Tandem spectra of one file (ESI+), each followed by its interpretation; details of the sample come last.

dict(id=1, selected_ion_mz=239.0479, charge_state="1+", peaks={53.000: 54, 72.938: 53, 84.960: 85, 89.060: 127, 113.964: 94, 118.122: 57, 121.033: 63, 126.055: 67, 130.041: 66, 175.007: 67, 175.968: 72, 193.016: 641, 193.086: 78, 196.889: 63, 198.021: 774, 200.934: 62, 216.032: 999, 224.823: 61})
Fragments with one fitting formula: 126.055 C6H8NO2+. Formula: undetermined. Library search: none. It comes off at 2.5 min.

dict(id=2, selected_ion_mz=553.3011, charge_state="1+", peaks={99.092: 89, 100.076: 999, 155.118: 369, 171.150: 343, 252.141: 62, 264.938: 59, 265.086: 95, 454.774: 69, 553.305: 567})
Fragments with one fitting formula: 171.150 C9H19N2O+, 155.118 C8H15N2O+, 100.076 C5H10NO+, 99.092 C5H11N2+. Formula: undetermined. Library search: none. It comes off at 2.7 min.

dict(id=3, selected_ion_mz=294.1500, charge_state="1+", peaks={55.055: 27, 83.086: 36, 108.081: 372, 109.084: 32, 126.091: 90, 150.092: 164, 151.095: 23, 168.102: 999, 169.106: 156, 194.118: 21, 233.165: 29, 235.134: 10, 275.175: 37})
Fragments with one fitting formula: 150.092 C9H12NO+, 126.091 C7H12NO+, 108.081 C7H10N+. Candidate ion formulas, none certain: C19H20NO2+ (70% of fragment height). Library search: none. It comes off at 3.1 min.

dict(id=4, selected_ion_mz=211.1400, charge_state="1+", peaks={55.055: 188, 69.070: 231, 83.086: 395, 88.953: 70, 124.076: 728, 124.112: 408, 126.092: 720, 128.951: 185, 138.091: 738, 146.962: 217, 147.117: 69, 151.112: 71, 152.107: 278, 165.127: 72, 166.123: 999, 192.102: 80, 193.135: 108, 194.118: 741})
Fragments with one fitting formula: 83.086 C6H11+. Formula: undetermined. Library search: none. It comes off at 3.2 min.

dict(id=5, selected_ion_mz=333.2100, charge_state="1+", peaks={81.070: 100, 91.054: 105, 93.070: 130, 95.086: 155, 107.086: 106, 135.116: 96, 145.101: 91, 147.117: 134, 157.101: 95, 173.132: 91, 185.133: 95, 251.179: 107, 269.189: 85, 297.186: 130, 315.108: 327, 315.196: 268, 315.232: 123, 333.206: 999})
Fragments with one fitting formula: 157.101 C12H13+, 147.117 C11H15+, 135.116 C10H15+, 107.086 C8H11+, 95.086 C7H11+, 93.070 C7H9+, 91.054 C7H7+, 81.070 C6H9+. Formula: undetermined. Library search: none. It comes off at 3.3 min.

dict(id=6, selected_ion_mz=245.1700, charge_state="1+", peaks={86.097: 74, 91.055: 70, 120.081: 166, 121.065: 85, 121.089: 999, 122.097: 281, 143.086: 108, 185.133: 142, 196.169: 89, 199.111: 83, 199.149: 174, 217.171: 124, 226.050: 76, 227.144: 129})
Fragments with one fitting formula: 86.097 C5H12N+. Formula: undetermined. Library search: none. It comes off at 3.4 min.

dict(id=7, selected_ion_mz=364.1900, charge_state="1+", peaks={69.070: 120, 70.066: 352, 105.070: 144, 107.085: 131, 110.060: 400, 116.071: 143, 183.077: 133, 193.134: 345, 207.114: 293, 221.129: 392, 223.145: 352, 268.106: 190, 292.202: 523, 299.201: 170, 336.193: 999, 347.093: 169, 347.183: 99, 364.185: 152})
Fragments with one fitting formula: 116.071 C5H10NO2+, 110.060 C6H8NO+, 107.085 C8H11+, 105.070 C8H9+, 70.066 C4H8N+, 69.070 C5H9+. Formula: undetermined. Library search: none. It comes off at 3.5 min.

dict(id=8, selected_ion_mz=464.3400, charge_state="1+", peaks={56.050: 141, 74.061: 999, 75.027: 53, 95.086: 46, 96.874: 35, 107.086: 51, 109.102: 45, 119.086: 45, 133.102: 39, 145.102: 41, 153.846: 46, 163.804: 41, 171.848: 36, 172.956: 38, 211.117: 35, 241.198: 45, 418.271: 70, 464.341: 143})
Fragments with one fitting formula: 107.086 C8H11+, 74.061 C3H8NO+, 56.050 C3H6N+. Candidate ion formulas, none certain: C24H50NO5S+ (67% of fragment height). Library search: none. It comes off at 4.3 min.

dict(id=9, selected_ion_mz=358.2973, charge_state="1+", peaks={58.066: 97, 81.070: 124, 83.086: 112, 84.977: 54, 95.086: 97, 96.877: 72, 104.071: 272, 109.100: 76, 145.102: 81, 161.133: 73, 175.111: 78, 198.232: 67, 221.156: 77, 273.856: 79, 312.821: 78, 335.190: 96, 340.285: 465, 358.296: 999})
Fragments with one fitting formula: 145.102 C11H13+, 104.071 C4H10NO2+, 95.086 C7H11+, 83.086 C6H11+, 81.070 C6H9+, 58.066 C3H8N+. Formula: undetermined. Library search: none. It comes off at 4.8 min.

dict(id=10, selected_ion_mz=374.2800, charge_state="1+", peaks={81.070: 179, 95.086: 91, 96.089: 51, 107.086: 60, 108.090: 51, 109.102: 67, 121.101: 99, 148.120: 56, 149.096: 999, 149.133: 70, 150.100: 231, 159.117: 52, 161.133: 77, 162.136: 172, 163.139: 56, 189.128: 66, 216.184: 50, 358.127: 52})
Fragments with one fitting formula: 161.133 C12H17+, 149.133 C11H17+, 149.096 C10H13O+, 121.101 C9H13+, 109.102 C8H13+, 107.086 C8H11+, 95.086 C7H11+, 81.070 C6H9+. Candidate ion formulas, none certain: C22H36N3O2+ (74% of fragment height). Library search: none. It comes off at 6.0 min.

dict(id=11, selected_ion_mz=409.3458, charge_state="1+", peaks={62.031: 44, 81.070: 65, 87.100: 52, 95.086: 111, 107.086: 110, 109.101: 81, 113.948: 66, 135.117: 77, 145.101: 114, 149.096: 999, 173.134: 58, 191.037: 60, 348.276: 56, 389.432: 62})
Tentatively CC(C)=CCCC(C)=CCCC(C)=CCCC1(C)CCc2cc(C)c(C)c(C)c2O1 or a related isomer (C29H44O, [M+H]+). It comes off at 6.1 min.
Candidates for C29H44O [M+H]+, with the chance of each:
CC(C)=CCCC(C)=CCCC(C)=CCCC1(C)CCc2cc(C)c(C)c(C)c2O1, p=9%
CC(C)=CCCC(C)=CCCC(C)=CCCC1(C)CCc2c(C)c(C)cc(C)c2O1, p=8%
CC(C)=CCCC(C)=CCCC(C)=CCCC1CCc2c(C)c(C)c(C)c(C)c2O1, p=7%
CC(C)=CCCC(C)=CCCC(C)=CCCC1(C)CCc2c(C)cc(C)c(C)c2O1 (in silico), p=6%
CC(C)=CCCC(C)=CCCCC(C)=CCCC1(C)CCc2cc(C)cc(C)c2O1, p=4%
something else, p=66%

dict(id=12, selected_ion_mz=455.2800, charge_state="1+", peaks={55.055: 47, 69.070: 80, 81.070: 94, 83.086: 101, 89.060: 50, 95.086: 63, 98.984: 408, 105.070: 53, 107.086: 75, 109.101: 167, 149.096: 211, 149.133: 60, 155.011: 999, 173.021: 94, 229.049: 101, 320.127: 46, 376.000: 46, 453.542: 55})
Tentatively the lipid LPG O-15:1 (C21H43O8P, [M+H]+). It comes off at 6.3 min.

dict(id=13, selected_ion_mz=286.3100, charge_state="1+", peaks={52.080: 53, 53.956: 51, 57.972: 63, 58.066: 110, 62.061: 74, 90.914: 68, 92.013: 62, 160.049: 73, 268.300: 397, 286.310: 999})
Neutral losses: H2O to 268.300. Tentatively the lipid SPB 18:0;O (C18H39NO, [M+H]+). It comes off at 6.3 min.

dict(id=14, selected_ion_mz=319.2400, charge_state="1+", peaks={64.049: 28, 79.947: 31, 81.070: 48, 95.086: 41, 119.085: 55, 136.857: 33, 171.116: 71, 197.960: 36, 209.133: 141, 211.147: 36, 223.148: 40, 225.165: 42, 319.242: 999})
Fragments with one fitting formula: 171.116 C13H15+, 119.085 C9H11+, 95.086 C7H11+, 81.070 C6H9+. Formula: undetermined. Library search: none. It comes off at 6.4 min.

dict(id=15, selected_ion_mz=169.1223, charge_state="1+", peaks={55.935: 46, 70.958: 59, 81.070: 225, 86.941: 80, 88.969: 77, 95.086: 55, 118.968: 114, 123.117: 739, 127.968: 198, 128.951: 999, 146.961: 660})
Neutral losses: CH2O2 to 123.117. Best ion formula, uncertain: C10H17O2+. This ion alone may not settle the call. Some main peaks are unassigned, so the spectrum may be mixed. It comes off at 8.0 min.

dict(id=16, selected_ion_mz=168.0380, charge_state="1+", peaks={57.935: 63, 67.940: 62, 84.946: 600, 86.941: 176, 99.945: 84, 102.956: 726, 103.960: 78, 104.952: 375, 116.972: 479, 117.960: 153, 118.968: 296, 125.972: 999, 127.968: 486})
Reads as inorganic or metal-containing ion. It comes off at 9.9 min.

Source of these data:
Organism or sample type: Rattus norvegicus
Instrument: Q Exactive
Preparation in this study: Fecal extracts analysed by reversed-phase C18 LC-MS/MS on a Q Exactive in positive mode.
Setting: normal light-dark cycle
Treatment: prebiotic diet
Material: feces
Study: ONR Primary - Rat - fecal
